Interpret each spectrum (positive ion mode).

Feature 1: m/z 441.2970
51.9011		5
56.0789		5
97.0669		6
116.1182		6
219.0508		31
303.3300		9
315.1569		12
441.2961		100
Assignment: Ion formula C26H42NaO4+; adduct and structure open. A better scan would help confirm this. Retention time: 6.5 min.

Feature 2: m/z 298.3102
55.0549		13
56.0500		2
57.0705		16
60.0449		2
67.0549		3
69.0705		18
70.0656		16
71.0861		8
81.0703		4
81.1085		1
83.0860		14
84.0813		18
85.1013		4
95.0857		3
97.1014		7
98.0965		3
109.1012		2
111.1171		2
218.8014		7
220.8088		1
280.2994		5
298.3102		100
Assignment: Ion C19H40NO+, likely [M+H]+ of C19H39NO; structure open. Retention time: 6.6 min.
Fragment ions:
- 298.3102 C19H40NO+ precursor
- 280.2994 C19H38N+
- 111.1171 C8H15+
- 109.1012 C8H13+
- 98.0965 C6H12N+
- 97.1014 C7H13+
- 95.0857 C7H11+
- 85.1013 C6H13+
- 84.0813 C5H10N+
- 83.0860 C6H11+
- 81.0703 C6H9+
- 71.0861 C5H11+
- 70.0656 C4H8N+
- 69.0705 C5H9+
- 67.0549 C5H7+
- 60.0449 C2H6NO+
- 57.0705 C4H9+
- 56.0500 C3H6N+
- 55.0549 C4H7+

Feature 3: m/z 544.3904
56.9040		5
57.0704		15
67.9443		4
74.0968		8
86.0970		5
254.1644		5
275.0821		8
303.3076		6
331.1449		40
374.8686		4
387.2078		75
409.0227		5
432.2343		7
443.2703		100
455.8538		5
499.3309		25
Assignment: Small ions: 74.0968 C4H12N+, 57.0704 C4H9+. Retention time: 6.4 min.

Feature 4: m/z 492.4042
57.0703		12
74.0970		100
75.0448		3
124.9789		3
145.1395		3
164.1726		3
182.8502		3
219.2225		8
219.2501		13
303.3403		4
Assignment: Formula candidates: C30H54NO4+ (44% of fragment height). Top candidate: [M+H]+ of C30H53NO4. Assuming C30H54NO4+: main product ions: 74.0970 C4H12N+, 57.0703 C4H9+. Retention time: 6.5 min.

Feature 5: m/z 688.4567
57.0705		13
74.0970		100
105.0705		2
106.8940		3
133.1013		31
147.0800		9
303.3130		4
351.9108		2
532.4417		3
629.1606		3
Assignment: Small ions: 133.1013 C10H13+, 74.0970 C4H12N+. Retention time: 6.6 min.

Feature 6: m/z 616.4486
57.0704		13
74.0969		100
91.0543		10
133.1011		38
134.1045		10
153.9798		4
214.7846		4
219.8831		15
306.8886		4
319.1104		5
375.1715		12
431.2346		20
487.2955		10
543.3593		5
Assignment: Formula candidates: C37H63NO4P+ (69% of fragment height). Small ions: 133.1011 C10H13+, 91.0543 C7H7+, 74.0969 C4H12N+, 57.0704 C4H9+. Retention time: 6.4 min.

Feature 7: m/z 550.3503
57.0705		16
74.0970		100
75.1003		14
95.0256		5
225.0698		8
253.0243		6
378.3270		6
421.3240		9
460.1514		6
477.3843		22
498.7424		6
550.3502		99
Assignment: Formula candidates: C27H53NO8P+ (51% of fragment height). Small ions: 74.0970 C4H12N+. Retention time: 6.6 min.

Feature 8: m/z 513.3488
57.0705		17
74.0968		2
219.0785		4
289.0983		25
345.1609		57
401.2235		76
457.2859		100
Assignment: Ion formula probably C32H50O3P+. Retention time: 6.5 min.

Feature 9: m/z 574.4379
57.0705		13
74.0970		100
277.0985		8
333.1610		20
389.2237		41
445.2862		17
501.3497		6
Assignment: Formula candidates: C35H61NO3P+ (89% of fragment height). Small ions: 74.0970 C4H12N+. Retention time: 6.5 min.

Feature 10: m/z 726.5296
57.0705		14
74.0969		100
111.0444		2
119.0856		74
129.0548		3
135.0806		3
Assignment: Formula candidates: C44H72NO7+ (88% of fragment height). Top candidate: [M+H]+ of C44H71NO7. Assuming C44H72NO7+: fragment formulas: 119.0856 C9H11+, 74.0969 C4H12N+, 57.0705 C4H9+. Retention time: 6.6 min.

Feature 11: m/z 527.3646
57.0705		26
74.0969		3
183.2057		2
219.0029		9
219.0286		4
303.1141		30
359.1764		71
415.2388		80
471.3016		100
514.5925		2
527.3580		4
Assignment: Ion formula probably C33H52O3P+. Retention time: 6.6 min.

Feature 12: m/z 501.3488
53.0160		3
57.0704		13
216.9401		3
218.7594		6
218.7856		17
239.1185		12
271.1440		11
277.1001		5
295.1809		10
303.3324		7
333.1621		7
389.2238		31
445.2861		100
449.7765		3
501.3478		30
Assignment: Ion C31H50O3P+, likely [M+H]+ of C31H49O3P; structure open. Class: Benzene and substituted derivatives. Retention time: 6.6 min.
Fragment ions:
- 501.3478 C31H50O3P+ precursor
- 445.2861 C27H42O3P+
- 389.2238 C23H34O3P+
- 333.1621 C19H26O3P+
- 277.1001 C15H18O3P+
- 57.0704 C4H9+

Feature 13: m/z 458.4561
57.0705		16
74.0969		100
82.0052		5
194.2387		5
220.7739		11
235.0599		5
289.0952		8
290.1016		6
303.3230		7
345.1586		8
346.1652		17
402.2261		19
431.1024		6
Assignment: Ion formula probably C28H60NO3+. A better scan would help confirm this. Retention time: 6.4 min.
Fragment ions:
- 57.0705 C4H9+

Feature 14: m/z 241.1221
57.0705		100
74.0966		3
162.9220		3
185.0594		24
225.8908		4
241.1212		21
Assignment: Ion C16H17O2+, likely [M+H]+ of C16H16O2; structure open. Retention time: 6.5 min.
Chance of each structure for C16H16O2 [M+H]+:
- 0.06 2-(2-methylpropyl)dibenzo-p-dioxin, CC(C)Cc1ccc2c(c1)Oc1ccccc1O2
- 0.04 3-tert-butyldibenzofuran-2-ol, CC(C)(C)c1cc2oc3ccccc3c2cc1O
- 0.90 something else
Fragment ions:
- 241.1212 C16H17O2+ precursor
- 185.0594 C12H9O2+
- 57.0705 C4H9+

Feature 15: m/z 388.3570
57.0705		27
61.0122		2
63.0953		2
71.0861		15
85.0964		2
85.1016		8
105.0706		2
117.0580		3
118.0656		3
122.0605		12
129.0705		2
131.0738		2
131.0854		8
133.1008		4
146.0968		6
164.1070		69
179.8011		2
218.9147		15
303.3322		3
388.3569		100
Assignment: Ion C26H46NO+, likely [M+H]+ of C26H45NO; structure open. Retention time: 6.6 min.
Fragment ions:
- 388.3569 C26H46NO+ precursor
- 164.1070 C10H14NO+
- 146.0968 C10H12N+
- 133.1008 C10H13+
- 131.0854 C10H11+
- 122.0605 C7H8NO+
- 118.0656 C8H8N+
- 85.1016 C6H13+
- 71.0861 C5H11+
- 57.0705 C4H9+

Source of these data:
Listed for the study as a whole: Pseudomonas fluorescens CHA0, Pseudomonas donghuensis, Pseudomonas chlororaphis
Instrument: Q Exactive HF
Preparation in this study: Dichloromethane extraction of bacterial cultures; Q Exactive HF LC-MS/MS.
Extract: dichloromethane
Study: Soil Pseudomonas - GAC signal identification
